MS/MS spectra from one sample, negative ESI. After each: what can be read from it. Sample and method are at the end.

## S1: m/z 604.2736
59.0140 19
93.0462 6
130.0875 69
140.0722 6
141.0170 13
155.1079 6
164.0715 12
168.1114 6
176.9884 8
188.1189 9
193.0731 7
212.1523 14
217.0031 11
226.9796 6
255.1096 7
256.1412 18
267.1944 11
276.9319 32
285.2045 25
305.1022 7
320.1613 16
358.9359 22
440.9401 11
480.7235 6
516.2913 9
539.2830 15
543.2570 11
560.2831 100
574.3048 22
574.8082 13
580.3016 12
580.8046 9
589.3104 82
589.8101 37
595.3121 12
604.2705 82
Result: Mass differences fit CO2 to 560.2831. No confident formula. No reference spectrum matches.

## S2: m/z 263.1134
57.0347 5 C3H5O-
59.0139 7 C2H3O2-
71.0139 4 C3H3O2- (C8H16O5 lost)
73.0297 1
75.0088 38 C2H3O3- (C9H16O4 lost)
79.9572 2
85.0296 24 C4H5O2- (C7H14O5 lost)
95.0139 4 C5H3O2- (C6H16O5 lost)
96.9602 3
99.0086 2 C4H3O3- (C7H16O4 lost)
101.1376 2
109.0300 2 C6H5O2- (C5H14O5 lost)
113.0244 16 C5H5O3- (C6H14O4 lost)
122.0561 1
127.0514 2
128.0358 1
129.0196 3 C5H5O4- (C6H14O3 lost)
145.0620 28
151.0404 2 C8H7O3- (C3H12O4 lost)
157.0144 2
175.0253 2 C6H7O6- (C5H12O lost)
181.0528 12
183.0578 2
187.1763 1
201.1136 2 C10H17O4- (CH2O3 lost)
203.0925 2 C9H15O5- (C2H4O2 lost)
237.0079 3
245.1030 4 C11H17O6- (H2O lost)
263.1139 100 precursor
Result: Ion C11H19O7-, likely [M-H]- of C11H20O7; structure open. Confidence 0.86.

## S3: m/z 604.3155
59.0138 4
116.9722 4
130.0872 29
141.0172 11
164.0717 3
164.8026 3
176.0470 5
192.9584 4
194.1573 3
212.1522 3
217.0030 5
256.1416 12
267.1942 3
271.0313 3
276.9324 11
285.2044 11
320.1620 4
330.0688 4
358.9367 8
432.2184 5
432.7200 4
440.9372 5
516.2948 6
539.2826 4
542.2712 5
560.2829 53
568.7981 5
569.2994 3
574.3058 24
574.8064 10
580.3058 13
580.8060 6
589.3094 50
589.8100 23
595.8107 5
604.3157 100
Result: Mass differences fit CH2O to 574.3058. No confident formula. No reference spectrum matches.

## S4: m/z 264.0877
54.0173 3
59.0139 3
63.9625 3
75.0088 6 C2H3O3- (C11H11NO2 lost)
85.0296 4 C4H5O2- (C9H9NO3 lost)
91.0551 4
102.0560 15 C4H8NO2- (C9H6O3 lost)
112.0704 3
128.0355 25 C5H6NO3- (C8H8O2 lost)
145.0619 6
146.0460 100 C5H8NO4- from *NC(CCC(=O)O)C(=O)O
164.0718 9 C9H10NO2- (C4H4O3 lost)
184.0169 25
184.0770 7 C12H10NO- (CH4O4 lost)
202.0874 5 C12H12NO2- (CH2O3 lost)
203.8747 4
203.9188 5
246.0773 7 C13H12NO4- (H2O lost)
246.1055 3
261.8905 7
264.0878 23 precursor
Result: [M-H]- of C13H15NO5, probably N-Phenylacetylglutamic acid, O=C(O)CCC(NC(=O)Cc1ccccc1)C(=O)O. Confidence 0.88.
Ranked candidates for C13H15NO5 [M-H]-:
N-Phenylacetylglutamic acid, O=C(O)CCC(NC(=O)Cc1ccccc1)C(=O)O: 0.88
not listed: 0.12

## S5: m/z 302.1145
61.9884 3
127.0514 11 C5H7N2O2- (C10H9NO2 lost)
128.0354 3
145.0619 100 C5H9N2O3- (C10H7NO lost)
156.0457 6 C10H6NO- (C5H10N2O3 lost)
219.9772 5
258.1245 4
302.1147 39 precursor
Result: Tentatively NC(=O)CCC(NC(=O)Cc1cc2ccccc2[nH]1)C(=O)O (C15H17N3O4, [M-H]-). Confidence 0.52.
Ranked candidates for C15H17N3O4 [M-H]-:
NC(=O)CCC(NC(=O)Cc1cc2ccccc2[nH]1)C(=O)O: 0.52
indol-3-ylacetylglutamine, NC(=O)CCC(NC(=O)Cc1c[nH]c2ccccc12)C(=O)O: 0.14
not listed: 0.34

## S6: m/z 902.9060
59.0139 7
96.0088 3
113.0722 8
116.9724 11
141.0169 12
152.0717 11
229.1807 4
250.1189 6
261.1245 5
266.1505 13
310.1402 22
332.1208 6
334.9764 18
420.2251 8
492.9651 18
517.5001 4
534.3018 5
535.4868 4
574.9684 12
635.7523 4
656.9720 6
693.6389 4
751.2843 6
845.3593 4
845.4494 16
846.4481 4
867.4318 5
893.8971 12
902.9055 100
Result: No confident formula. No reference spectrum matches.

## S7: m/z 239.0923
57.0346 34 C3H5O- (C9H10O4 lost)
57.9704 5
59.0139 55 C2H3O2- (C10H12O3 lost)
83.0140 14 C4H3O2- (C8H12O3 lost)
87.0089 7 C3H3O3- (C9H12O2 lost)
96.9603 22
97.0664 7 C6H9O- (C6H6O4 lost)
105.0148 6
111.0454 21 C6H7O2- (C6H8O3 lost)
133.1024 7 C10H13- (C2H2O5 lost)
139.0766 13 C8H11O2- (C4H4O3 lost)
141.0171 10
151.0762 8 C9H11O2- (C3H4O3 lost)
151.1130 23 C10H15O- (C2O4 lost)
153.1656 6
157.0515 6 C7H9O4- (C5H6O lost)
157.0872 18 C8H13O3- (C4H2O2 lost)
157.1239 10
177.0926 8 C11H13O2- (CH2O3 lost)
185.0592 6
195.1025 30 C11H15O3- (CO2 lost)
196.9789 39
220.9933 6
221.0673 10
221.0803 15
223.0286 100
239.0933 80 precursor
Result: Ion C12H15O5-, likely [M-H]- of C12H16O5; structure open. Confidence 0.80.

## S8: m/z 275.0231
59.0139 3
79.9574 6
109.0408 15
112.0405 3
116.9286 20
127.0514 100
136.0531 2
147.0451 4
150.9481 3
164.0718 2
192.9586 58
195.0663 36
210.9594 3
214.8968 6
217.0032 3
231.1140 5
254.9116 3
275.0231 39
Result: Mass differences fit SO3 to 195.0663. No confident formula. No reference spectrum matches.
